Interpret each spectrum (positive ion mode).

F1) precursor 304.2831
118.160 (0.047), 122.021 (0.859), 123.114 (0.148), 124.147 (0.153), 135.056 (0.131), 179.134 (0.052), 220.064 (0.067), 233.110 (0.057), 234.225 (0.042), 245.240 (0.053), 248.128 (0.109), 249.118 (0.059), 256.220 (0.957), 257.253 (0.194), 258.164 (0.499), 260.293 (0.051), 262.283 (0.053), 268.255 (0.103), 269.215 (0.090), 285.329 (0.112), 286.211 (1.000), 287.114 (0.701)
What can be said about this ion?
The ion is C17H38NO3+. This scan alone may not settle the call. Some main peaks are unassigned, so the spectrum may be mixed. RT = 21.7 min

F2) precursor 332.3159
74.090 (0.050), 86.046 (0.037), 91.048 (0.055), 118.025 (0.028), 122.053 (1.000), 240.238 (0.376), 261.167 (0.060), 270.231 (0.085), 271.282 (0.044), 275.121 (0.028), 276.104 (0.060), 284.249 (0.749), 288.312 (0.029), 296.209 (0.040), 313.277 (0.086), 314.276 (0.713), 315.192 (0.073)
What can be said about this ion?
Ion formula probably C19H42NO3+. This scan alone may not settle the call. RT = 20.7 min

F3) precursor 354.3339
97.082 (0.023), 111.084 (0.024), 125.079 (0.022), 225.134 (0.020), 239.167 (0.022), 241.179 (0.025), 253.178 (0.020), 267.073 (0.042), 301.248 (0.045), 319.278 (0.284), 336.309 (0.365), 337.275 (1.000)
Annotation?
Ion formula probably C22H44NO2+. This scan alone may not settle the call. Some main peaks are unassigned, so the spectrum may be mixed. RT = 21.1 min

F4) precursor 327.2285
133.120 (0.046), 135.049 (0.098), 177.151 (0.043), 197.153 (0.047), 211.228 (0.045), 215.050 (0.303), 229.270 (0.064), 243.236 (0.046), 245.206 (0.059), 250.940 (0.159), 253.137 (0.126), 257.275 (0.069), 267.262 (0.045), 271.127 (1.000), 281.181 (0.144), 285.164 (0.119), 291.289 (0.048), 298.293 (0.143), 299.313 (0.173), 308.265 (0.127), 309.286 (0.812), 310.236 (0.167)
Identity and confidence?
Ion formula probably C22H31O2+. This scan alone may not settle the call. Some main peaks are unassigned, so the spectrum may be mixed. RT = 21.3 min

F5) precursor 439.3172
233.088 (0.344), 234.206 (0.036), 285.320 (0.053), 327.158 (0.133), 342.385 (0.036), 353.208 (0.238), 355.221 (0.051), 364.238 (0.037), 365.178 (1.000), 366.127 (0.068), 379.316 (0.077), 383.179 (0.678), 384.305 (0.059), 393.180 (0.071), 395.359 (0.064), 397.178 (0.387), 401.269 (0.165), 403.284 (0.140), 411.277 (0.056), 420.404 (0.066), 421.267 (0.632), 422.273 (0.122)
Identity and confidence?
Ion formula probably C29H43O3+. This scan alone may not settle the call. Some main peaks are unassigned, so the spectrum may be mixed. RT = 21.2 min

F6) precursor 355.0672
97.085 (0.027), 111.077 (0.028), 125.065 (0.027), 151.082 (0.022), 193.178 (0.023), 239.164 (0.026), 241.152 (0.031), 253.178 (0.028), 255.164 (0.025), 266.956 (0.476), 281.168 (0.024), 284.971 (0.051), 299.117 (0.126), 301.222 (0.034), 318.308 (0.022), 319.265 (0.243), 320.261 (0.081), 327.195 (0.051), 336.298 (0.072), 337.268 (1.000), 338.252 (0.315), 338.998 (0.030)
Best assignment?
Reads as siloxane background ion. This scan alone may not settle the call. Confidence 0.93. RT = 20.6 min

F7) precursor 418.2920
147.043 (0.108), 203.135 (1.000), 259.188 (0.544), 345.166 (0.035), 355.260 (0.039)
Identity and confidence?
Ion formula probably C25H40NO4+. This scan alone may not settle the call. Some main peaks are unassigned, so the spectrum may be mixed. RT = 20.9 min

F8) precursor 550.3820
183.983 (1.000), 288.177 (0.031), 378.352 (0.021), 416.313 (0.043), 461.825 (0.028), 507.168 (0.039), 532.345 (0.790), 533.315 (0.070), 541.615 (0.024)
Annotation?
The ion is C28H57NO7P+. This scan alone may not settle the call. Some main peaks are unassigned, so the spectrum may be mixed. RT = 21.1 min

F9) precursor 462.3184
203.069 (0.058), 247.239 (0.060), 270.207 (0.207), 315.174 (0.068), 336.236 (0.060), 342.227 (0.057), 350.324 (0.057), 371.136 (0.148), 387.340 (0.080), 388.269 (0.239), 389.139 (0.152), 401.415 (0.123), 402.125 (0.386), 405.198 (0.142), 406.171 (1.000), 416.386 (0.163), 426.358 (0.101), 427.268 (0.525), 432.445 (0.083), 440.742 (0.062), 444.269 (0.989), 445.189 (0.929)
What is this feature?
Ion formula probably C27H44NO5+. This scan alone may not settle the call. Some main peaks are unassigned, so the spectrum may be mixed. RT = 21.5 min

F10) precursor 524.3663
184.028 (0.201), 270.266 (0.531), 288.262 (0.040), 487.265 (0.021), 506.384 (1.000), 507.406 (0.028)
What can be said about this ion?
Ion formula probably C26H55NO7P+. This scan alone may not settle the call. Some main peaks are unassigned, so the spectrum may be mixed. RT = 21.3 min

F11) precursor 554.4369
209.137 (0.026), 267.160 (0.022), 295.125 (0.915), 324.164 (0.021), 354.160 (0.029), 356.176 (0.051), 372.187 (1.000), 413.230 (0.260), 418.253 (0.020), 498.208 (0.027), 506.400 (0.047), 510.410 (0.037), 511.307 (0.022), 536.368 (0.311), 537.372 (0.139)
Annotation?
Ion formula probably C32H60NO6+. This scan alone may not settle the call. Some main peaks are unassigned, so the spectrum may be mixed. RT = 20.9 min

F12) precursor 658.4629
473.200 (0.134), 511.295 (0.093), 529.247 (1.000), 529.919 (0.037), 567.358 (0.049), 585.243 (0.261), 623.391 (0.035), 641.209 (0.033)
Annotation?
Ion formula probably C39H64NO7+. This scan alone may not settle the call. Some main peaks are unassigned, so the spectrum may be mixed. RT = 21.8 min

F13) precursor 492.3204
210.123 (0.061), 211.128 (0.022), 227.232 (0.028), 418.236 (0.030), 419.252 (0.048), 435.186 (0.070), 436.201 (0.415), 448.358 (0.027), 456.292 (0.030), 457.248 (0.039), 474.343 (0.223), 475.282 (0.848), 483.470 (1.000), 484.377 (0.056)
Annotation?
Ion formula probably C28H47NO4P+. Another ion of the same compound would help confirm this. Some main peaks are unassigned, so the spectrum may be mixed. RT = 21.4 min

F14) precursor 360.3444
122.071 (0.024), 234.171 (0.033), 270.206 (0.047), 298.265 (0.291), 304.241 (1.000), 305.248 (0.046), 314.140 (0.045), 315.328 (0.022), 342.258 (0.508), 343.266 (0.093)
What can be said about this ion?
Ion formula probably C21H46NO3+. Some main peaks are unassigned, so the spectrum may be mixed. RT = 20.8 min

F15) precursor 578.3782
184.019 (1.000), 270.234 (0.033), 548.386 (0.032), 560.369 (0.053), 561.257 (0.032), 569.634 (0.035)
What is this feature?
Formula candidates: C29H57NO8P+ (78% of fragment height). RT = 21.4 min

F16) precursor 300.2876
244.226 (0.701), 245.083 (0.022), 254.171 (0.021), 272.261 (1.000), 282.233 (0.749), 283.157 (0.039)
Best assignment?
The ion is C18H38NO2+. Some main peaks are unassigned, so the spectrum may be mixed. RT = 21.0 min

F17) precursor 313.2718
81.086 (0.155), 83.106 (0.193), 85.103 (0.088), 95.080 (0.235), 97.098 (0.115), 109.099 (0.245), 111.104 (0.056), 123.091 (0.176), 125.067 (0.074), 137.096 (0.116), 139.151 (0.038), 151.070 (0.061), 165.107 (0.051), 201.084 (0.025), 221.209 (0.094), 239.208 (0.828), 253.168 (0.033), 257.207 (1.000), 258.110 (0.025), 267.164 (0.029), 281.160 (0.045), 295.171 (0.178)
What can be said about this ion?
Ion formula probably C19H37O3+. This scan alone may not settle the call. Some main peaks are unassigned, so the spectrum may be mixed. RT = 21.8 min

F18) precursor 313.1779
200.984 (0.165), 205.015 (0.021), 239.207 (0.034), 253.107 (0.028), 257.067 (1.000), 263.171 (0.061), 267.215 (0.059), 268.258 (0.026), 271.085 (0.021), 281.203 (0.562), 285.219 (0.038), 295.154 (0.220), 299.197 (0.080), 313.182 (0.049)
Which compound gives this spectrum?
Ion formula probably C20H25O3+. This scan alone may not settle the call. Some main peaks are unassigned, so the spectrum may be mixed. RT = 20.8 min

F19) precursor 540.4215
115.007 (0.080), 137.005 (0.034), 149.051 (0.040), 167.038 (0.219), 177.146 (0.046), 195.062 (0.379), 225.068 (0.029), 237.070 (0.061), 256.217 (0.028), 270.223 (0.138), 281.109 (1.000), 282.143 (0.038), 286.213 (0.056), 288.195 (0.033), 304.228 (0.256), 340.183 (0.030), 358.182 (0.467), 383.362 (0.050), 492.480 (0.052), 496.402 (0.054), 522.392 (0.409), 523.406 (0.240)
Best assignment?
Ion formula probably C31H58NO6+. This scan alone may not settle the call. Some main peaks are unassigned, so the spectrum may be mixed. RT = 21.2 min

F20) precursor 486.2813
298.106 (0.041) (C17H16NO4+), 337.185 (0.270), 338.188 (1.000) (C25H24N+), 353.167 (0.070), 354.162 (0.117), 443.201 (0.152), 468.310 (0.030)
Best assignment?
Ion formula probably C28H40NO6+. This scan alone may not settle the call. Confidence 0.71. RT = 20.4 min

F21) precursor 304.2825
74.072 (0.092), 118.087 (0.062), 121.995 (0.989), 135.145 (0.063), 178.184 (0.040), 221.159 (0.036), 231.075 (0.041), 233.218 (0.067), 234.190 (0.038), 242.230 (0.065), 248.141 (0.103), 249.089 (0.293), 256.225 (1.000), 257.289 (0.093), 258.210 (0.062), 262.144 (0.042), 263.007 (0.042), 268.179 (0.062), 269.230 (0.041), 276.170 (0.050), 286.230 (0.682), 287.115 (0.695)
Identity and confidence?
Ion formula probably C17H38NO3+. This scan alone may not settle the call. RT = 20.4 min

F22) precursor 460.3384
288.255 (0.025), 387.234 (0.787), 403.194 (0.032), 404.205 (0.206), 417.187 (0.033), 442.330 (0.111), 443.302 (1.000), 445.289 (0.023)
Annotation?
Ion formula probably C28H46NO4+. This scan alone may not settle the call. RT = 21.2 min

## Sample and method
Organism: Homo sapiens
MS platform: LTQ Orbitrap Velos
Preparation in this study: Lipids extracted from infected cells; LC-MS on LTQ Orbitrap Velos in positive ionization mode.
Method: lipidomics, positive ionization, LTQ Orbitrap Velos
Material: cells
Dose: MOI 5
Strain: 2B4
Treatment: icSARS-CoV delta ORF6 mutant infection
Time: 72 h post-infection
Data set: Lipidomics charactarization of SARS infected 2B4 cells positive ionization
Keywords: proteomics
